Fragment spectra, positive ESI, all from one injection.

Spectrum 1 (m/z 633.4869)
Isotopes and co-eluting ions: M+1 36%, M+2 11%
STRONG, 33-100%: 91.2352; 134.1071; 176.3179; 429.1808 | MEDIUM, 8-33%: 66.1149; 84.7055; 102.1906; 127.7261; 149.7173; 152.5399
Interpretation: Composition C37H70KO5+; not identified further. Another ion of the same compound would help confirm this. Some main peaks are unassigned, so the spectrum may be mixed. It comes off at 635 s. CE 22.5.

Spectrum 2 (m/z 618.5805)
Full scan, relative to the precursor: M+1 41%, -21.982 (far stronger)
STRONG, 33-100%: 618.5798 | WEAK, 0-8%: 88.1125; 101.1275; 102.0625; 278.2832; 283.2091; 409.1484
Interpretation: Composition C38H77NNaO3+; not identified further. Another ion of the same compound would help confirm this. It comes off at 657 s. CE 22.5.

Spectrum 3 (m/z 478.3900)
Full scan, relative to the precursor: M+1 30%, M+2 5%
STRONG, 33-100%: 88.1121 [C5H14N+] | WEAK, 0-8%: 91.2371
Interpretation: Composition C29H52NO4+; not identified further. A better scan would help confirm this. It comes off at 636 s. CE 22.5.

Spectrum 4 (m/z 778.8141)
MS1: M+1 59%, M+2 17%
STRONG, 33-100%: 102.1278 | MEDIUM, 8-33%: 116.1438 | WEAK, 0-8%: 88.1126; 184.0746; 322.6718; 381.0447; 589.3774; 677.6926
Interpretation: Fragments with one fitting formula: 116.1438 C7H18N+, 102.1278 C6H16N+. It comes off at 656 s. CE 22.5.

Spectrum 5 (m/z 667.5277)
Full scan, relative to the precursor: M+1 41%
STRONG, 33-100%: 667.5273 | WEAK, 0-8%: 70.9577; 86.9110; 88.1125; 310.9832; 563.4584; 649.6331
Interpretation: Composition C41H72NaO5+; not identified further. Another ion of the same compound would help confirm this. It comes off at 629 s. CE 22.5.

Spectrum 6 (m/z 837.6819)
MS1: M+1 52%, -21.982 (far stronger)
STRONG, 33-100%: 654.6183; 778.6079 [C44H86NNaO6P+ (loss of C3H9N)]; 837.6824 [C47H95N2NaO6P+ precursor] | MEDIUM, 8-33%: 86.0965 [C5H12N+]; 146.9817 [C2H5NaO4P+] | WEAK, 0-8%: 88.1124 [C5H14N+]; 135.9022; 271.1822; 515.2073; 588.2106
Interpretation: Likely the lipid SM 42:1;O2 (C47H95N2O6P, [M+Na]+). It comes off at 640 s. CE 22.5.

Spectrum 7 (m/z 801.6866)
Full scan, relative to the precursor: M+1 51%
STRONG, 33-100%: 184.0734 [C5H15NO4P+]
Interpretation: Likely the lipid SM 41:1;O2 (C46H93N2O6P, [M+H]+). It comes off at 654 s. CE 22.5.

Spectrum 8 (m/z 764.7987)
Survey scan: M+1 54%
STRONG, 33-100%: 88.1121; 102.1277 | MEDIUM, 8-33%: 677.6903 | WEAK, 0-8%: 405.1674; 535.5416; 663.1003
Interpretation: Fragments with one fitting formula: 102.1277 C6H16N+, 88.1121 C5H14N+. It comes off at 655 s. CE 22.5.

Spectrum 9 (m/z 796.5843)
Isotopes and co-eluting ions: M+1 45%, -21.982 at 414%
STRONG, 33-100%: 164.0086 [C2H8NNaO4P+]; 655.5637 [C41H76NaO4+]; 796.5788 [C43H84NNaO8P+ precursor] | MEDIUM, 8-33%: 88.1122 [C5H14N+]; 120.9662; 184.0730; 404.8449; 502.8257; 633.5760; 753.5360 [C41H79NaO8P+ (loss of C2H5N)]
Interpretation: Tentative composition C43H84NNaO8P+. Likely class: Glycerophospholipids. It comes off at 639 s. CE 22.5.

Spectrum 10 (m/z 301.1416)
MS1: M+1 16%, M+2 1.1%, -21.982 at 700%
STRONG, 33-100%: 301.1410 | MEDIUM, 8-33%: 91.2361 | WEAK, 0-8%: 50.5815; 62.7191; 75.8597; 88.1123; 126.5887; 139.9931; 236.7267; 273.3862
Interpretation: Composition C16H22NaO4+; not identified further. Another ion of the same compound would help confirm this. It comes off at 653 s. CE 22.5.

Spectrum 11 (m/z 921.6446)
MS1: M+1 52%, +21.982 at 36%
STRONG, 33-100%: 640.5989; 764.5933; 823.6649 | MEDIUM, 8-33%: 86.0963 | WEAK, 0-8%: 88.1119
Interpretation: Precursor loses H3PO4 to 823.6649. Fragments with one fitting formula: 88.1119 C5H14N+, 86.0963 C5H12N+. Commonly read as 86.0963 (leucine or isoleucine immonium), though other structures fit. It comes off at 648 s. CE 22.5.

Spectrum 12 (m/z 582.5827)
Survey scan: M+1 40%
STRONG, 33-100%: 564.5714 [C37H74NO2+ (loss of H2O)] | MEDIUM, 8-33%: 284.2946 [C18H38NO+]; 582.5837 [C37H76NO3+ precursor] | WEAK, 0-8%: 60.0448; 266.2859; 270.2797 [C17H36NO+]; 298.3111 [C19H40NO+]; 302.3076; 546.5621; 564.4825
Interpretation: A weak lead: Cer 37:0;O2, C37H75NO3, [M+H]+. It comes off at 633 s. CE 22.5.

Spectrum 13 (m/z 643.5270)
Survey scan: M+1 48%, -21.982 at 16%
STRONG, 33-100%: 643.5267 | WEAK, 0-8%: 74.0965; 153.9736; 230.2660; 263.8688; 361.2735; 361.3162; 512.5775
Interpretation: Composition C39H72NaO5+; not identified further. Another ion of the same compound would help confirm this. It comes off at 628 s. CE 22.5.

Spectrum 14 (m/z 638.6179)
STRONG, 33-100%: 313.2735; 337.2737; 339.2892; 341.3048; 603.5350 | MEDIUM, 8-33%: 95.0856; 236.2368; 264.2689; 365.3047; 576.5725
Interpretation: Fragments with one fitting formula: 95.0856 C7H11+. The spectrum may be mixed. It comes off at 642 s. CE 22.5.

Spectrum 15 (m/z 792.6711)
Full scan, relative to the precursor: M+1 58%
STRONG, 33-100%: 264.2685 [C18H34N+] | MEDIUM, 8-33%: 88.1122 [C5H14N+]; 184.0737 [C9H12O4+•]; 792.6647 [C48H90NO7+ precursor] | WEAK, 0-8%: 252.2691 [C17H34N+]; 282.2791; 600.6078 [C41H78NO+]; 612.6029; 614.6254; 617.0314
Interpretation: Likely the lipid HexCer 42:2;O2 (C48H91NO8, [M+H-H2O]+). It comes off at 640 s. CE 22.5.

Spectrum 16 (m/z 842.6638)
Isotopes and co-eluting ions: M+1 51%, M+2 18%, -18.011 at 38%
STRONG, 33-100%: 184.0733 [C5H15NO4P+] | MEDIUM, 8-33%: 91.2352; 842.6616 [C48H93NO8P+ precursor] | WEAK, 0-8%: 413.0274
Interpretation: Likely formula C48H92NO8P ([M+H]+, ion C48H93NO8P+). A better scan would help confirm this. It comes off at 640 s. CE 22.5.

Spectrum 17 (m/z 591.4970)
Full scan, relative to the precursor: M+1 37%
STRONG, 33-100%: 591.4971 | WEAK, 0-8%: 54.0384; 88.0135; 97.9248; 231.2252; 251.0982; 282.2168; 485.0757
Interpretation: Composition C35H68NaO5+; not identified further. Another ion of the same compound would help confirm this. It comes off at 632 s. CE 22.5.

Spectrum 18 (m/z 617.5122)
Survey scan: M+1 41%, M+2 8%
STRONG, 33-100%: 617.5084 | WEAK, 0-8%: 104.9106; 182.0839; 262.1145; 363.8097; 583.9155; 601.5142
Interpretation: Composition C37H70NaO5+; not identified further. Another ion of the same compound would help confirm this. It comes off at 642 s. CE 22.5.

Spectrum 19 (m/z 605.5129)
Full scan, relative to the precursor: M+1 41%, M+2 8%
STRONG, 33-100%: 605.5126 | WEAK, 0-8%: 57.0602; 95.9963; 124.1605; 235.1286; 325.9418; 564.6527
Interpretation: Composition C36H70NaO5+; not identified further. Another ion of the same compound would help confirm this. It comes off at 650 s. CE 22.5.

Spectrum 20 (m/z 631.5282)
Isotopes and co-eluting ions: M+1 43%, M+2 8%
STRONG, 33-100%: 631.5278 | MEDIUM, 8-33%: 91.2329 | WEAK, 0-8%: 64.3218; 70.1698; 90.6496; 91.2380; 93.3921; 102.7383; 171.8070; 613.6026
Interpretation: Composition C38H72NaO5+; not identified further. Another ion of the same compound would help confirm this. It comes off at 651 s. CE 22.5.

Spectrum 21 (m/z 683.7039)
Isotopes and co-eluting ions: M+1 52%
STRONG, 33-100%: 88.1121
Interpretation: Candidate ion formulas, none certain: C43H91N2O3+, score 0.68. Top candidate: [M+H]+ of C43H90N2O3. Fragments with one fitting formula: 88.1121 C5H14N+. It comes off at 656 s. CE 22.5.

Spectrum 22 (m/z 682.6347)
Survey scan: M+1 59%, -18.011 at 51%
STRONG, 33-100%: 88.1121 [C5H14N+] | MEDIUM, 8-33%: 114.0662 | WEAK, 0-8%: 646.6140
Interpretation: Tentative composition C42H84NO5+. A better scan would help confirm this. It comes off at 629 s. CE 22.5.

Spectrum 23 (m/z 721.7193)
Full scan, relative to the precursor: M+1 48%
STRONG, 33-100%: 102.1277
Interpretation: Candidate ion formulas, none certain: C46H93N2O3+, score 0.58. Top candidate: [M+H]+ of C46H92N2O3. Fragments with one fitting formula: 102.1277 C6H16N+. It comes off at 647 s. CE 22.5.

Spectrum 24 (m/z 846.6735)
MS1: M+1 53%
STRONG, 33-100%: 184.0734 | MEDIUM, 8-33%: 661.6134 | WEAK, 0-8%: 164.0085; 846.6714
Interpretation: Tentative composition C49H94NNaO6P+. Another ion of the same compound would help confirm this. It comes off at 647 s. CE 22.5.

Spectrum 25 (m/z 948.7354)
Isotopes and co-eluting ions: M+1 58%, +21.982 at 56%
STRONG, 33-100%: 606.6184 [C40H80NO2+]; 624.6293 [C40H82NO3+] | MEDIUM, 8-33%: 284.2958 [C18H38NO+] | WEAK, 0-8%: 266.2845; 302.3052; 340.3588 [C22H46NO+]; 606.7225; 791.5992
Interpretation: A weak lead: Hex2Cer 40:0;O2, C52H101NO13, [M+H]+. It comes off at 640 s. CE 22.5.

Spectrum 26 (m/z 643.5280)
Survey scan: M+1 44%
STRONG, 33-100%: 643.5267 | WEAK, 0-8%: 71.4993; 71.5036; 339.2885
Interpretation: Composition C39H72NaO5+; not identified further. Another ion of the same compound would help confirm this. It comes off at 636 s. CE 22.5.

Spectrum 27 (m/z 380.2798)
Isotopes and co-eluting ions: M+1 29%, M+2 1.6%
STRONG, 33-100%: 102.1277 [C6H16N+] | WEAK, 0-8%: 195.1230
Interpretation: Tentative composition C22H38NO4+. It comes off at 634 s. CE 22.5.

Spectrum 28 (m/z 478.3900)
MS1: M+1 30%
STRONG, 33-100%: 88.1121 [C5H14N+] | WEAK, 0-8%: 91.2311; 91.2373; 102.1280
Interpretation: Composition C29H52NO4+; not identified further. It comes off at 652 s. CE 22.5.

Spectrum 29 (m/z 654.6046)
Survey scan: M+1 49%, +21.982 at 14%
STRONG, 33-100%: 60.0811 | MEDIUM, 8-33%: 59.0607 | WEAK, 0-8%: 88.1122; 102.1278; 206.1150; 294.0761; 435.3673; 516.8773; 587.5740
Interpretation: Fragments with one fitting formula: 102.1278 C6H16N+, 60.0811 C3H10N+, 59.0607 C2H7N2+. It comes off at 632 s. CE 22.5.

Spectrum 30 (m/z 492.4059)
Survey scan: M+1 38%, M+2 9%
STRONG, 33-100%: 102.1278 [C6H16N+] | WEAK, 0-8%: 88.1122 [C5H14N+]
Interpretation: Tentative composition C30H54NO4+. A better scan would help confirm this. It comes off at 637 s. CE 22.5.

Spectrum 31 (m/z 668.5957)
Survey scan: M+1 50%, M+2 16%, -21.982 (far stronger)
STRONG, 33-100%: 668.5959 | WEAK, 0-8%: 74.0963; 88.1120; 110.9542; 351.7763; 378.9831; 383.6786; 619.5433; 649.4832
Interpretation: Composition C42H79NNaO3+; not identified further. Another ion of the same compound would help confirm this. It comes off at 645 s. CE 22.5.

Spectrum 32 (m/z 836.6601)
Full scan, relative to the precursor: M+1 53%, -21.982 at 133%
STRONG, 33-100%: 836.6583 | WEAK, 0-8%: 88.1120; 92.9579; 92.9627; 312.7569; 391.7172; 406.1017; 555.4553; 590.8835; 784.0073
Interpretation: Composition C47H91NNaO9+; not identified further. Another ion of the same compound would help confirm this. It comes off at 654 s. CE 22.5.

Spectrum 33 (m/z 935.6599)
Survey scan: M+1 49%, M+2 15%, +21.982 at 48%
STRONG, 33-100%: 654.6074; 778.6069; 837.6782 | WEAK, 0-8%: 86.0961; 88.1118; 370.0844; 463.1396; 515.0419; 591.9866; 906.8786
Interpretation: Fragments with one fitting formula: 88.1118 C5H14N+, 86.0961 C5H12N+. It comes off at 641 s. CE 22.5.

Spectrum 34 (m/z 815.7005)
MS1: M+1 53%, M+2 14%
STRONG, 33-100%: 184.0734 [C5H15NO4P+] | WEAK, 0-8%: 815.6978 [C47H96N2O6P+ precursor]
Interpretation: Likely formula C47H95N2O6P ([M+H]+, ion C47H96N2O6P+). It comes off at 645 s. CE 22.5.

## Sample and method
Sample origin: Homo sapiens
Mass spectrometer: Thermo Q Exactive Orbitrap
Study design: Monophasic lipid extraction was characterised in HepG2 cancer cells. Cells were treated with a desaturase inhibitor for 24 h and compared with untreated controls to see changes in lipid families.
Method: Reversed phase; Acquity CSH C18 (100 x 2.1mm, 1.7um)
Material: HepG2 cells
Strain: HepG2
Time: 24 h
Treatment: desaturase inhibitor
Study: Monophasic lipidomics extraction in cancer cell line
Repository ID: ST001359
